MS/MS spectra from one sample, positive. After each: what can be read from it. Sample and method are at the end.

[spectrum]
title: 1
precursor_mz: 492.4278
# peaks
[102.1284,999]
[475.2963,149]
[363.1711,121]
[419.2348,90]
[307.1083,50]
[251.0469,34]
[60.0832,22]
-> Formula candidates: C27H58NO6+ (score 0.23, explains 40%). Fragments with one fitting formula: 102.1284 C6H16N+. It comes off at 12.4 min.

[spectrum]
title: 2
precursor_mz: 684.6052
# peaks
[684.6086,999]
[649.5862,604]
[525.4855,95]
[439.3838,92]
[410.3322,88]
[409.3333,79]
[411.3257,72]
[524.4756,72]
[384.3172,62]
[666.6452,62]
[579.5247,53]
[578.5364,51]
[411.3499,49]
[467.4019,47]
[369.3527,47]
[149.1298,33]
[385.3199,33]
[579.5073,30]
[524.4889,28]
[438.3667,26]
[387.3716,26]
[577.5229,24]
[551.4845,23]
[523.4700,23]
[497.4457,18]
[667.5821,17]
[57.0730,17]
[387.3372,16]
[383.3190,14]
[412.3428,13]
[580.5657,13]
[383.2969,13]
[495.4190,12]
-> The ion is C41H80NO6+. The selected precursor is its M+2 isotope peak. It comes off at 8.9 min.

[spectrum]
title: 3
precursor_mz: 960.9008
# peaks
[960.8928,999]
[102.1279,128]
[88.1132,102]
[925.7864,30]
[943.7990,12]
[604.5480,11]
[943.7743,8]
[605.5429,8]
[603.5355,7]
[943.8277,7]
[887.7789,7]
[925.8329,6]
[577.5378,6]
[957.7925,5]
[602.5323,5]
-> Best ion formula, uncertain: C61H118NO6+. It comes off at 10.7 min.
Peaks:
- 603.5355 = C39H71O4+
- 604.5480 = C35H74NO6+
- 960.8928 = C61H118NO6+ (precursor)

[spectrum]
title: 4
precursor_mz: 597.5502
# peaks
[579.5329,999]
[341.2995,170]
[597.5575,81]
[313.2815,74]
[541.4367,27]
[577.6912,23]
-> Likely inorganic or metal-containing ion. It comes off at 8.4 min.

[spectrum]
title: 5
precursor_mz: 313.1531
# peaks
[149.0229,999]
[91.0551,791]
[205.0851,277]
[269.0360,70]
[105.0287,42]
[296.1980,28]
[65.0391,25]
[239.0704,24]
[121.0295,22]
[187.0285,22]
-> Formula candidates: C18H21N2O3+ (score 0.21, explains 82%). Fragments with one fitting formula: 91.0551 C7H7+. Often a marker: 91.0551 (benzyl or tropylium); isomers are possible. It comes off at 17.5 min.

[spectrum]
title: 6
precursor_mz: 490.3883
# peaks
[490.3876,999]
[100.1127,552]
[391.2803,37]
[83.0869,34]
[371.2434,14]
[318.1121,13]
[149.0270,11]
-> Likely formula C30H51NO4 ([M+H]+, ion C30H52NO4+). It comes off at 14.5 min.
Peaks:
- 100.1127 = C6H14N+
- 490.3876 = C30H52NO4+ (precursor)

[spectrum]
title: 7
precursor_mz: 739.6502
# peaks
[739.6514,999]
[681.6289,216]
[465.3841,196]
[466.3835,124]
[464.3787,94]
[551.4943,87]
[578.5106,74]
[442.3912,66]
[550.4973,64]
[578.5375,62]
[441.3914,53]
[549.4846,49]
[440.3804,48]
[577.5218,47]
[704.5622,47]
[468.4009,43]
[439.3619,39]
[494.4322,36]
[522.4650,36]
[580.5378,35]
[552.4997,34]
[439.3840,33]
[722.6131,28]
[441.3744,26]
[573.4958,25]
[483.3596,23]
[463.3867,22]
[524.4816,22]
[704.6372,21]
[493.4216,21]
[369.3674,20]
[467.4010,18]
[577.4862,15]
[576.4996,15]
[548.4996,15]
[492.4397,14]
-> Best ion formula, uncertain: C44H87N2O6+. This ion alone may not settle the call. It comes off at 9.3 min.
Peaks:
- 441.3914 = C27H53O4+
- 442.3912 = C26H52NO4+
- 465.3841 = C28H51NO4+•
- 492.4397 = C31H58NO3+
- 577.5218 = C37H69O4+
- 578.5106 = C36H68NO4+
- 739.6514 = C44H87N2O6+ (precursor)

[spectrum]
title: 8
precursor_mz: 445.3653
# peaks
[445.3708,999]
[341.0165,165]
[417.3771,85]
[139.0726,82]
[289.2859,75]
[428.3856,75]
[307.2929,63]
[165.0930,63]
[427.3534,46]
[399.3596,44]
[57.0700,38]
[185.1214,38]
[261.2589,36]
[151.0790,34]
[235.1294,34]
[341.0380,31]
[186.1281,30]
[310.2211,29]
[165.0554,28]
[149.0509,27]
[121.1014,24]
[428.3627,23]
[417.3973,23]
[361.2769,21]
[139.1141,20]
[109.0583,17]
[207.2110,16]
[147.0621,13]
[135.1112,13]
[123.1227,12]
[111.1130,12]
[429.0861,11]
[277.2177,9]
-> Best ion formula, uncertain: C29H49O3+. This spectrum alone may not be enough to confirm it. It comes off at 8.9 min.

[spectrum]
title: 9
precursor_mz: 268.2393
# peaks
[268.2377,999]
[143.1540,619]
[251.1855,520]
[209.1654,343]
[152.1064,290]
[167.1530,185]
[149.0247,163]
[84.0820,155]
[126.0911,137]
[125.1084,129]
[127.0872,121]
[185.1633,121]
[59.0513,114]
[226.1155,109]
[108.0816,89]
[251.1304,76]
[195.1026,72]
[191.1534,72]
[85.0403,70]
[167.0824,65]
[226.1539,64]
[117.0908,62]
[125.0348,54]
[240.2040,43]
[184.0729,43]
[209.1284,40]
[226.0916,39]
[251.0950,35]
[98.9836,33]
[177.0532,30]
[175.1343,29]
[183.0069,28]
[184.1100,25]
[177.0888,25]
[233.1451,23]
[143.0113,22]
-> Precursor loses C3H9N to 209.1654. Fragments with one fitting formula: 143.1540 C8H19N2+, 127.0872 C6H11N2O+, 125.1084 C7H13N2+, 108.0816 C7H10N+, 85.0403 C3H5N2O+. It comes off at 14.3 min.

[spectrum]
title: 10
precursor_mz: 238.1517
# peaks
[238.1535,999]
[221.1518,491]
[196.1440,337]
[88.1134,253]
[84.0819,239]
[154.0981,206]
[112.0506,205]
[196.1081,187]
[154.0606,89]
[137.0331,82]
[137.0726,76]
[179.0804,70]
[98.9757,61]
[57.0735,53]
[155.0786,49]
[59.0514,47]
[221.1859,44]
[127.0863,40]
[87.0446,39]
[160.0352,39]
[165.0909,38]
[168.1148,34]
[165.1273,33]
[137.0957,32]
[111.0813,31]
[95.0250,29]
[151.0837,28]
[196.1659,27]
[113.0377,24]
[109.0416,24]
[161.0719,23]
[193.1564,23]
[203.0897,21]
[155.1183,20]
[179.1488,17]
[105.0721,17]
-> Fragments with one fitting formula: 111.0813 C7H11O+, 87.0446 C4H7O2+. It comes off at 14.0 min.

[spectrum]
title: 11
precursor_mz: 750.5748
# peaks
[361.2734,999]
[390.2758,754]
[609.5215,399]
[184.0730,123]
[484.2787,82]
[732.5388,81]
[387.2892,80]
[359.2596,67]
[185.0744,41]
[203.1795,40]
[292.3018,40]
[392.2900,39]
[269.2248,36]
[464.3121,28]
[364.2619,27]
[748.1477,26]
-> Best ion formula, uncertain: C42H82NNaO6P+. This ion alone may not settle the call. It comes off at 6.9 min.
Peaks:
- 359.2596 = C23H35O3+
- 484.2787 = C23H44NNaO6P+

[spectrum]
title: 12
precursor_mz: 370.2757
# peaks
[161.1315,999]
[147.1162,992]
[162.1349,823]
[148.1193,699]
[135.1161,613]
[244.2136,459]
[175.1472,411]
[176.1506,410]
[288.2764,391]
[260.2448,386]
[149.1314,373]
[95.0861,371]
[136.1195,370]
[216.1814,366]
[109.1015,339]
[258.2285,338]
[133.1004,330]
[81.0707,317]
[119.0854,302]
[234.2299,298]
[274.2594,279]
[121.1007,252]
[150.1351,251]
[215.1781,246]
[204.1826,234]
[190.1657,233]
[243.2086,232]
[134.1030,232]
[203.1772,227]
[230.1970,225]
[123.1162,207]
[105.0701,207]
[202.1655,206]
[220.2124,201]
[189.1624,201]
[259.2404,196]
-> Fragments with one fitting formula: 121.1007 C9H13+, 119.0854 C9H11+, 109.1015 C8H13+, 105.0701 C8H9+, 95.0861 C7H11+, 81.0707 C6H9+. It comes off at 11.0 min.

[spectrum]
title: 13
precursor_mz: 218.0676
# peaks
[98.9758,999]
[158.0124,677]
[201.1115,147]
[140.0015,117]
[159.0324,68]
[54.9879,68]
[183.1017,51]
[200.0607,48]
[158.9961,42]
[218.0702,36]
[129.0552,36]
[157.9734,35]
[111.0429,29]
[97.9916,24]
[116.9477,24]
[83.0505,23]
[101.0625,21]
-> Probably not a sample metabolite as such: calcium adduct ion, CaC5H17NO4Na+. It comes off at 17.4 min.

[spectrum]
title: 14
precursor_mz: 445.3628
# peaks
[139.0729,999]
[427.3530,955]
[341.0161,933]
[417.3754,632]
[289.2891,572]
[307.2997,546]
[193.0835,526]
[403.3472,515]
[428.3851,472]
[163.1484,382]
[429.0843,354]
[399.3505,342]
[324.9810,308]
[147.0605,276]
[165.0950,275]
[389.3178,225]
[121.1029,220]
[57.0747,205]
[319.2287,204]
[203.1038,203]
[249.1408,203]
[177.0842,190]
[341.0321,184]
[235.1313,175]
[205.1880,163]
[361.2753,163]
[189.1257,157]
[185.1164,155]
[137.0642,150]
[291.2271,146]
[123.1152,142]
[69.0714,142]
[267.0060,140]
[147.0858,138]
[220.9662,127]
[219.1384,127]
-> Precursor loses H2O to 427.3530. Fragments with one fitting formula: 163.1484 C12H19+. It comes off at 11.1 min.

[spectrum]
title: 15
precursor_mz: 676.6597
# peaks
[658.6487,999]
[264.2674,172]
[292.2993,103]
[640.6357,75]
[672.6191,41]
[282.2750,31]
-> Tentatively the lipid Cer 44:2;O2 (C44H85NO3, [M+H]+). It comes off at 8.9 min.
Peaks:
- 264.2674 = C18H34N+
- 292.2993 = C20H38N+
- 640.6357 = C44H82NO+ (loss of 2 H2O)
- 658.6487 = C44H84NO2+ (loss of H2O)

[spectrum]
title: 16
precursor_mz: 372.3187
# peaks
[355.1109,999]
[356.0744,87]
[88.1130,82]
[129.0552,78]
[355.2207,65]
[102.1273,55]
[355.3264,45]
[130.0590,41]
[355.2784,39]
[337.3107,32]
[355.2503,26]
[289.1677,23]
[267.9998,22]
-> Fragments with one fitting formula: 129.0552 C6H9O3+, 102.1273 C6H16N+, 88.1130 C5H14N+. It comes off at 12.1 min.

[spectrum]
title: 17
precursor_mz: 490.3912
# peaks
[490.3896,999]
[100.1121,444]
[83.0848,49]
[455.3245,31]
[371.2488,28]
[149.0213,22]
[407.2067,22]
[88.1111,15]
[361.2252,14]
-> Likely formula C30H51NO4 ([M+H]+, ion C30H52NO4+). It comes off at 12.3 min.
Peaks:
- 83.0848 = C6H11+
- 100.1121 = C6H14N+
- 490.3896 = C30H52NO4+ (precursor)

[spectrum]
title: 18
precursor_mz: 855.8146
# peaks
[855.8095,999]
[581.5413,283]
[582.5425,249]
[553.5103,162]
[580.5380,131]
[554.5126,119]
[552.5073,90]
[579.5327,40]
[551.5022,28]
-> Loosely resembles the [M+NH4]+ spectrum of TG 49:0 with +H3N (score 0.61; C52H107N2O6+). It comes off at 10.8 min.

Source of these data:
Sample origin: Homo sapiens
Material: plasma
Study: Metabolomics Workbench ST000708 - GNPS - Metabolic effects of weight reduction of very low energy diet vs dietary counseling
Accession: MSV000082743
